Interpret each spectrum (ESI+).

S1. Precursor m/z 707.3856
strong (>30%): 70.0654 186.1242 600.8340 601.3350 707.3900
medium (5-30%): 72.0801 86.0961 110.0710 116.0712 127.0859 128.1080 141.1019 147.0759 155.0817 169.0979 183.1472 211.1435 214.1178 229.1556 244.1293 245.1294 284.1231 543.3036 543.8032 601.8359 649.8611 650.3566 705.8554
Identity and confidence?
Fragments with one fitting formula: 155.0817 C7H11N2O2+, 147.0759 C5H11N2O3+, 116.0712 C5H10NO2+, 110.0710 C5H8N3+, 86.0961 C5H12N+, 70.0654 C4H8N+. Formula: undetermined. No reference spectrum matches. Retention 9.8 min.

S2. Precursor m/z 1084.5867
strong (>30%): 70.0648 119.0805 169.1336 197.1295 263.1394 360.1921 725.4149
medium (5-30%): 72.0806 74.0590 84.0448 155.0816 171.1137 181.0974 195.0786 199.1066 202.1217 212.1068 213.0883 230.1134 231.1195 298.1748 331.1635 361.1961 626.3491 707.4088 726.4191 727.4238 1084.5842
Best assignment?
Fragments with one fitting formula: 155.0816 C7H11N2O2+, 84.0448 C4H6NO+, 72.0806 C4H10N+, 70.0648 C4H8N+. Formula: undetermined. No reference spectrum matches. Retention 9.8 min.

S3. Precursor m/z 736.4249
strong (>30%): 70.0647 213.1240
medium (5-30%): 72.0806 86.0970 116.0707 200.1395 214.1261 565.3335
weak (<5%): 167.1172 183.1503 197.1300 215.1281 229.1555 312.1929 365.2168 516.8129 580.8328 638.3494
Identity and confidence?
Fragments with one fitting formula: 116.0707 C5H10NO2+, 86.0970 C5H12N+, 72.0806 C4H10N+, 70.0647 C4H8N+. Formula: undetermined. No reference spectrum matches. Retention 9.8 min.

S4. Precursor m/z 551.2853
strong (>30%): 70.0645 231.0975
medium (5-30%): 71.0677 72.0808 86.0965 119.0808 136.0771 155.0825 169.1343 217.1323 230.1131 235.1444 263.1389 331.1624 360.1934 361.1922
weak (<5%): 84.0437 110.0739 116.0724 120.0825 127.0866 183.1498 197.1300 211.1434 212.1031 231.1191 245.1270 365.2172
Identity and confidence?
Ion formula probably C25H39N6O8+. This spectrum alone may not be enough to confirm it. Retention 9.8 min.
Peak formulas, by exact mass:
70.0645: C4H8N+
72.0808: C4H10N+
84.0437: C4H6NO+
86.0965: C5H12N+
119.0808: C4H11N2O2+
127.0866: C6H11N2O+
155.0825: C7H11N2O2+
169.1343: C9H17N2O+
230.1131: C9H16N3O4+
231.0975: C9H15N2O5+
235.1444: C13H19N2O2+
263.1389: C14H19N2O3+
331.1624: C13H23N4O6+
360.1934: C19H26N3O4+
361.1922: C23H25N2O2+

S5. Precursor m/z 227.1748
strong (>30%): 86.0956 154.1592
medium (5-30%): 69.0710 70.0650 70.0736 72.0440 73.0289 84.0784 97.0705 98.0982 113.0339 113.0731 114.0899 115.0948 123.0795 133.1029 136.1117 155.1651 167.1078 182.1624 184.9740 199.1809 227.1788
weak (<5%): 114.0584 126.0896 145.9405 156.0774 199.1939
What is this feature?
Ion formula C12H23N2O2+; adduct and structure open. Class: Carboxylic acids and derivatives. A better scan would help confirm this. Retention 9.8 min.
Peak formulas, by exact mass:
70.0650: C4H8N+
72.0440: C3H6NO+
73.0289: C3H5O2+
86.0956: C5H12N+
113.0339: C4H5N2O2+
136.1117: C9H14N+ (loss of C3H9NO2)
154.1592: C10H20N+ (loss of C2H3NO2)
167.1078: C10H15O2+ (loss of C2H8N2)
199.1809: C11H23N2O+ (loss of CO)
Candidates, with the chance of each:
Leucylleucine, CC(C)CC(N)C(=O)NC(CC(C)C)C(=O)O as [M+H-H2O]+ (23%)
Cyclo(L-leucyl-leucyl), CC(C)CC1NC(=O)C(CC(C)C)NC1=O as [M+H]+ (19%)
Cyclo-(Leu-Ile), CCC(C)C1N=C(O)C(CC(C)C)N=C1O as [M+H]+ (16%)
something else (42%)

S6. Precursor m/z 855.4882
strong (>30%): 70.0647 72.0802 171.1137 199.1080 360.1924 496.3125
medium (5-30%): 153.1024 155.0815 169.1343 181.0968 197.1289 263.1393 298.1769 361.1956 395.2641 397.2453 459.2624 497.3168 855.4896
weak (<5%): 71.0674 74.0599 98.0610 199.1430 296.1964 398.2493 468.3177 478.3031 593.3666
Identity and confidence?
Fragments with one fitting formula: 169.1343 C9H17N2O+, 153.1024 C8H13N2O+, 72.0802 C4H10N+, 70.0647 C4H8N+. Formula: undetermined. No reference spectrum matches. Retention 9.8 min.

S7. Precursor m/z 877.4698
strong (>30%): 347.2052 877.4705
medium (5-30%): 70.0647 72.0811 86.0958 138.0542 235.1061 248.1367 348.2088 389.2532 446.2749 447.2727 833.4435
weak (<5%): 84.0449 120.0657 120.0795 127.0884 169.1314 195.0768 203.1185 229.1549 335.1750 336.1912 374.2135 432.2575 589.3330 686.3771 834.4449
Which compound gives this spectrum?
Fragments with one fitting formula: 120.0657 C4H10NO3+, 84.0449 C4H6NO+, 72.0811 C4H10N+, 70.0647 C4H8N+. Formula: undetermined. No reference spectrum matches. Retention 9.8 min.

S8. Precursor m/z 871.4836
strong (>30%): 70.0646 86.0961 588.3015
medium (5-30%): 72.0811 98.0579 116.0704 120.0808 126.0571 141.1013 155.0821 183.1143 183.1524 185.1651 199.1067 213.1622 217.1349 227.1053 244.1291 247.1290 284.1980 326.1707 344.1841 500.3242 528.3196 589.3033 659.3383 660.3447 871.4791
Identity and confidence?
Fragments with one fitting formula: 155.0821 C7H11N2O2+, 120.0808 C8H10N+, 116.0704 C5H10NO2+, 86.0961 C5H12N+, 72.0811 C4H10N+, 70.0646 C4H8N+. Formula: undetermined. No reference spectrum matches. Retention 9.9 min.

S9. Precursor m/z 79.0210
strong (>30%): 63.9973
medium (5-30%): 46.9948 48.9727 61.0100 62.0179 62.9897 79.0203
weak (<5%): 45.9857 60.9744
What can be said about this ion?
[M+H]+ of C2H6OS, probably Dimethyl sulfoxide, C[S+](C)[O-]. Retention 9.9 min.
Peak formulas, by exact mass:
46.9948: CH3S+ (loss of CH4O)
61.0100: C2H5S+ (loss of H2O)
62.9897: CH3OS+ (loss of CH4)
Candidates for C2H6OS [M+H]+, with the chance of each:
Dimethyl sulfoxide, C[S+](C)[O-] (78%)
something else (22%)

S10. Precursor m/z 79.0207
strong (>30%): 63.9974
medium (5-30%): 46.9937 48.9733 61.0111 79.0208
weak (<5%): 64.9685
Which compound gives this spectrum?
[M+H]+ of C2H6OS, probably Dimethyl sulfoxide, C[S+](C)[O-]. Retention 9.9 min.
Peak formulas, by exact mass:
61.0111: C2H5S+ (loss of H2O)
79.0208: C2H7OS+ precursor
Candidates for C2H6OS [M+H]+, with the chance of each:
Dimethyl sulfoxide, C[S+](C)[O-] (78%)
something else (22%)

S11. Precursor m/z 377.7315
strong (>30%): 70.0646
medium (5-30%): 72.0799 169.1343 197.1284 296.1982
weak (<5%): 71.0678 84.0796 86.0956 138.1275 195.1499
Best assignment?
Fragments with one fitting formula: 169.1343 C9H17N2O+, 70.0646 C4H8N+. Formula: undetermined. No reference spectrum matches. Retention 9.9 min.

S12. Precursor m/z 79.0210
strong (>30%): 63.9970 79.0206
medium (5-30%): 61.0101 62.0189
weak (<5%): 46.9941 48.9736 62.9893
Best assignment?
[M+H]+ of C2H6OS; best candidate, uncertain: Dimethyl sulfoxide, C[S+](C)[O-]. This spectrum alone may not be enough to confirm it. Retention 9.9 min.
Peak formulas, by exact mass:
46.9941: CH3S+ (loss of CH4O)
48.9736: HOS+ (loss of C2H6)
61.0101: C2H5S+ (loss of H2O)
79.0206: C2H7OS+ precursor
Candidates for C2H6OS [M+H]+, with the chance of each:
Dimethyl sulfoxide, C[S+](C)[O-] (58%)
something else (42%)

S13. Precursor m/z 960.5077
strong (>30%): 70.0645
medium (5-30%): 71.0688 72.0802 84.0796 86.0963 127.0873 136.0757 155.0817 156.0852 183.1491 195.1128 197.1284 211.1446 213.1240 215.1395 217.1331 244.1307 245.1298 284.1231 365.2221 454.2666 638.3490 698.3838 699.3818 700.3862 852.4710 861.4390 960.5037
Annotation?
Fragments with one fitting formula: 155.0817 C7H11N2O2+, 136.0757 C8H10NO+, 127.0873 C6H11N2O+, 86.0963 C5H12N+, 72.0802 C4H10N+, 70.0645 C4H8N+. Formula: undetermined. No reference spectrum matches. Retention 9.9 min.

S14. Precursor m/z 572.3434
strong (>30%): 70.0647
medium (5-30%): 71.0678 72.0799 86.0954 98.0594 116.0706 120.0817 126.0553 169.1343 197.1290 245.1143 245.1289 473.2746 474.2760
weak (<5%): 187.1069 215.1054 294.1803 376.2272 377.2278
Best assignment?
Tentatively CC(C)CC(NC(=O)C(Cc1ccccc1)NC(=O)C1CCCN1C(=O)C1CCCN1C(=O)C(N)C(C)C)C(=O)O or a related isomer (C30H45N5O6, [M+H]+). Class: Polypeptides. Retention 9.9 min.
Peak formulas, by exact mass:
70.0647: C4H8N+
98.0594: C5H8NO+
116.0706: C5H10NO2+
120.0817: C8H10N+
126.0553: C6H8NO2+
169.1343: C9H17N2O+
197.1290: C10H17N2O2+
245.1143: C10H17N2O5+
245.1289: C14H17N2O2+
473.2746: C25H37N4O5+ (loss of C5H9NO)
474.2760: C29H36N3O3+ (loss of CH10N2O3)
Candidates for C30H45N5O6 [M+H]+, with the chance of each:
CC(C)CC(NC(=O)C(Cc1ccccc1)NC(=O)C1CCCN1C(=O)C1CCCN1C(=O)C(N)C(C)C)C(=O)O (23%)
CCC(C)C(NC(=O)C(Cc1ccccc1)NC(=O)C1CCCN1C(=O)C1CCCN1C(=O)C(N)C(C)C)C(=O)O (in silico) (6%)
something else (71%)

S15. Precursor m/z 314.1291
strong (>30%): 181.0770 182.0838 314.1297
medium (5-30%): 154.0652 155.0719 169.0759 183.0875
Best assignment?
[M+H]+ of C20H15N3O; best candidate, uncertain: 3-(9H-pyrido[3,4-b]indol-1-ylmethyl)-1,3-dihydroindol-2-one, O=C1Nc2ccccc2C1Cc1nccc2c1[nH]c1ccccc12. Retention 9.9 min.
Peak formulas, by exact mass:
154.0652: C11H8N+
169.0759: C11H9N2+
181.0770: C12H9N2+
182.0838: C12H10N2+•
314.1297: C20H16N3O+ precursor
Candidates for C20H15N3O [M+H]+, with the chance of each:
3-(9H-pyrido[3,4-b]indol-1-ylmethyl)-1,3-dihydroindol-2-one, O=C1Nc2ccccc2C1Cc1nccc2c1[nH]c1ccccc12 (66%)
something else (34%)

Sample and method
Source: Pseudomonas aeruginosa
Instrument: timsTOF Pro
Preparation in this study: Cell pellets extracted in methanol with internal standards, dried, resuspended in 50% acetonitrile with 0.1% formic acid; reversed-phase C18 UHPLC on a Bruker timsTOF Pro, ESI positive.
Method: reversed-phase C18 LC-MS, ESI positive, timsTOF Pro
Medium: LB medium
Material: bacterial cell pellet
Time: grown to OD600 about 2
Extract: methanol
Strain: isolate Psae1837
Dataset: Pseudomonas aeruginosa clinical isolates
Keywords: Pseudomonas aeruginosa
Accession: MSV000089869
